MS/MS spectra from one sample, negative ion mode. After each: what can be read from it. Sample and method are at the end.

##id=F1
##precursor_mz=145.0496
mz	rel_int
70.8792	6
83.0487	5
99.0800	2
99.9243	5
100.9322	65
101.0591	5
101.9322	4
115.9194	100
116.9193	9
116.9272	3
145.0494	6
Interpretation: Reads as inorganic or metal-containing ion. Estimated probability 0.80. The spectrum may be mixed. Retention time: 629 s. CE 21.5.

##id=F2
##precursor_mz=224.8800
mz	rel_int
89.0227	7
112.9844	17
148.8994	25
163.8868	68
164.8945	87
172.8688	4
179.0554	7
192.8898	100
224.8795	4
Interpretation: Reads as inorganic or metal-containing ion. Estimated probability 0.80. Retention time: 629 s. CE 21.5.

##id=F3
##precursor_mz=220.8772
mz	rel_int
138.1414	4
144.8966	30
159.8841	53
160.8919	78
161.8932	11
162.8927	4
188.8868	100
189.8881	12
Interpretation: Reads as inorganic or metal-containing ion. Estimated probability 0.80. Retention time: 630 s. CE 21.5.

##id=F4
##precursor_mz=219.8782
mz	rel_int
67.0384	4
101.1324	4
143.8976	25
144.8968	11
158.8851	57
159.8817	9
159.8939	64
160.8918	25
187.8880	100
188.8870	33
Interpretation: Reads as inorganic or metal-containing ion. Estimated probability 0.80. Retention time: 630 s. CE 21.5.

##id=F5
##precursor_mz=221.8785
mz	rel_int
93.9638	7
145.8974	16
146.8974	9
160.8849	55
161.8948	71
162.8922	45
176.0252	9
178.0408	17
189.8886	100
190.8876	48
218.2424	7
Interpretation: Reads as inorganic or metal-containing ion. Estimated probability 0.80. Retention time: 630 s. CE 21.5.

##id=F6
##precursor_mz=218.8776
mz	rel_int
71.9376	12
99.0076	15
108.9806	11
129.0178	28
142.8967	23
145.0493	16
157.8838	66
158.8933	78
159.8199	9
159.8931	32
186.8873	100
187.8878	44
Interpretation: Reads as inorganic or metal-containing ion. Estimated probability 0.80. Retention time: 631 s. CE 21.5.

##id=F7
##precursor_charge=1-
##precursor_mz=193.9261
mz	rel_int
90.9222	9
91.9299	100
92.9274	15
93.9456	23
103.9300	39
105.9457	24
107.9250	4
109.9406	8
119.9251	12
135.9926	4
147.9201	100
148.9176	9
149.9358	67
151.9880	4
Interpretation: Reads as inorganic or metal-containing ion. Estimated probability 0.80. Retention time: 632 s. CE 21.5.

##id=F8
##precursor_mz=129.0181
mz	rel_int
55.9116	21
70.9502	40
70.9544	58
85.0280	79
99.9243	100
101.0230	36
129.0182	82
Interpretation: Reads as inorganic or metal-containing ion. Estimated probability 0.80. The spectrum may be mixed. Retention time: 632 s. CE 21.5.

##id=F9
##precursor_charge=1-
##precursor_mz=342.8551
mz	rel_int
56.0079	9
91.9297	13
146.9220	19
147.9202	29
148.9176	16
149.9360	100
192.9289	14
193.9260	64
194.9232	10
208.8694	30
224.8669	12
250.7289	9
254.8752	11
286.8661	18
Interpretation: Reads as inorganic or metal-containing ion. Estimated probability 0.80. Retention time: 633 s. CE 21.5.

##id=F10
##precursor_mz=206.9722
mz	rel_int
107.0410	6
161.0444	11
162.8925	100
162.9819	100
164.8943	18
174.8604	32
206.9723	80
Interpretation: Reads as inorganic or metal-containing ion. Estimated probability 0.80. The spectrum may be mixed. Retention time: 633 s. CE 21.5.

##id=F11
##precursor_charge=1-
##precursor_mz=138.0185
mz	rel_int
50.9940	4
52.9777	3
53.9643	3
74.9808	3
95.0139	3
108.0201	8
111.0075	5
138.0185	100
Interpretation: Reads as inorganic or metal-containing ion. This scan alone may not settle the call. Estimated probability 0.78. Retention time: 634 s. CE 21.5.

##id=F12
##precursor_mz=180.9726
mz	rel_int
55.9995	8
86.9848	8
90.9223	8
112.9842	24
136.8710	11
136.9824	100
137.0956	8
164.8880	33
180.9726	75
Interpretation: Reads as inorganic or metal-containing ion. Estimated probability 0.80. Retention time: 634 s. CE 21.5.

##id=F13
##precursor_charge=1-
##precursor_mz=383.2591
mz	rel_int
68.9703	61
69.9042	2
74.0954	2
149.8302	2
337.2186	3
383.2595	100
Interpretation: Best ion formula, uncertain: C25H35O3-. Retention time: 634 s. CE 21.5.

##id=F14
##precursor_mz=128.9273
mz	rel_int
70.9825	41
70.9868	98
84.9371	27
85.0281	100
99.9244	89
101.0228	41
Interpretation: Reads as inorganic or metal-containing ion. Estimated probability 0.80. The spectrum may be mixed. Retention time: 635 s. CE 21.5.

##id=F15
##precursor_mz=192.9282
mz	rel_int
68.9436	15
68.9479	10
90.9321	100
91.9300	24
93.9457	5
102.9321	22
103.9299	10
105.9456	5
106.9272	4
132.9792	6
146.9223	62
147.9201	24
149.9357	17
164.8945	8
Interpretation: Reads as inorganic or metal-containing ion. Estimated probability 0.80. Retention time: 635 s. CE 21.5.

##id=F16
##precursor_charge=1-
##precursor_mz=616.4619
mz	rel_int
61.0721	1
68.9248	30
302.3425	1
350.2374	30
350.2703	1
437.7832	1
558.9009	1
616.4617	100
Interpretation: Best ion formula, uncertain: C34H66NO6S-. Retention time: 635 s. CE 21.5.

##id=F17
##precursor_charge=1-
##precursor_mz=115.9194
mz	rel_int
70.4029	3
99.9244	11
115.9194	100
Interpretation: Reads as inorganic or metal-containing ion. This scan alone may not settle the call. Estimated probability 0.78. Retention time: 637 s. CE 21.5.

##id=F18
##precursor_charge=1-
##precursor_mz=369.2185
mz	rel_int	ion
60.0025	12
70.8778	28
70.8820	48
126.0172	14
233.1658	65	C14H21N2O-
295.1807	100	C19H23N2O-
295.3070	14
Interpretation: Best ion formula, uncertain: C22H29N2O3-. This scan alone may not settle the call. Estimated probability 0.75. Retention time: 637 s. CE 21.5.

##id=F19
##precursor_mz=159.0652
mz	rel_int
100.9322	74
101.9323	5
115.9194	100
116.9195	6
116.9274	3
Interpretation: Reads as inorganic or metal-containing ion. Estimated probability 0.80. The spectrum may be mixed. Retention time: 637 s. CE 21.5.

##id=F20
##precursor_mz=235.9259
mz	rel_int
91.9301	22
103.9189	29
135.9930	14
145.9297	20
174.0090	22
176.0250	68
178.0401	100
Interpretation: Reads as inorganic or metal-containing ion. This scan alone may not settle the call. Estimated probability 0.78. Retention time: 638 s. CE 21.5.

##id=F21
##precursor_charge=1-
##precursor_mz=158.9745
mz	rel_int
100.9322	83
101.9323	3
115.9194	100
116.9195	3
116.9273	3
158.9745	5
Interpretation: Reads as inorganic or metal-containing ion. Estimated probability 0.80. Retention time: 638 s. CE 21.5.

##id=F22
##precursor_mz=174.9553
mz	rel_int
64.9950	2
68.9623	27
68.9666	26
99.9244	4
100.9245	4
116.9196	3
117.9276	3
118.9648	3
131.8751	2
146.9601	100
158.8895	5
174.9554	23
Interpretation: Reads as inorganic or metal-containing ion. Estimated probability 0.80. Retention time: 639 s. CE 21.5.

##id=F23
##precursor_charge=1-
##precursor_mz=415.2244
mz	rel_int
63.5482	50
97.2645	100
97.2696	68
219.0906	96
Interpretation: Best ion formula, uncertain: C23H31N2O5-. Another ion of the same compound would help confirm this. Some main peaks are unassigned, so the spectrum may be mixed. Retention time: 639 s. CE 21.5.

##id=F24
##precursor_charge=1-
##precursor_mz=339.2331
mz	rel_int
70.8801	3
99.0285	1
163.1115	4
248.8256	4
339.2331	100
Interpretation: Best ion formula, uncertain: C23H31O2-. Retention time: 640 s. CE 21.5.

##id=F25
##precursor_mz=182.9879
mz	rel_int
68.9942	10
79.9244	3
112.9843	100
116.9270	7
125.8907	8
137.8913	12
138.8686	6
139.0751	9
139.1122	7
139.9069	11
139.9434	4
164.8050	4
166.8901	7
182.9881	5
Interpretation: Reads as inorganic or metal-containing ion. Estimated probability 0.80. Retention time: 641 s. CE 21.5.

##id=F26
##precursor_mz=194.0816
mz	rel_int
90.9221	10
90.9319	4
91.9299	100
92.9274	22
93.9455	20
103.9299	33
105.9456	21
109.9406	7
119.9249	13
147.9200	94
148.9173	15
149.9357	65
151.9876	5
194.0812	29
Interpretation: Reads as inorganic or metal-containing ion. Estimated probability 0.80. The spectrum may be mixed. Retention time: 642 s. CE 21.5.

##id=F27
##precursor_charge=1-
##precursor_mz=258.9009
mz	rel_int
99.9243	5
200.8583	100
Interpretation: Reads as inorganic or metal-containing ion. This scan alone may not settle the call. Estimated probability 0.78. Retention time: 643 s. CE 21.5.

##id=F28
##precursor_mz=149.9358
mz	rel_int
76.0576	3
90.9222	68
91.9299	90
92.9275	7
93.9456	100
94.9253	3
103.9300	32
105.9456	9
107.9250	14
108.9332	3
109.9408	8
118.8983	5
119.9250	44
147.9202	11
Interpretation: Reads as inorganic or metal-containing ion. Estimated probability 0.80. Retention time: 643 s. CE 21.5.

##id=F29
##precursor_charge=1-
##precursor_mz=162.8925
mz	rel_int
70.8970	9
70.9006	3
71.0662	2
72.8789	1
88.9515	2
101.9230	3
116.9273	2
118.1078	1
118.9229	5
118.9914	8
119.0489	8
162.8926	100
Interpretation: Reads as inorganic or metal-containing ion. Estimated probability 0.80. Retention time: 644 s. CE 21.5.

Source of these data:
Organism or sample type: Solanum lycopersicum
Instrument: Thermo Q Exactive Plus Orbitrap
Preparation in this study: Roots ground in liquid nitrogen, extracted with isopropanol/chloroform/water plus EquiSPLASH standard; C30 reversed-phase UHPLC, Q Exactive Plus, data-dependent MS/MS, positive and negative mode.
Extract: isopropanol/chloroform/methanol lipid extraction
Strain: Moneymaker
Method: C30 reversed phase, negative mode
Treatment: control (no waterlogging)
Material: roots
Data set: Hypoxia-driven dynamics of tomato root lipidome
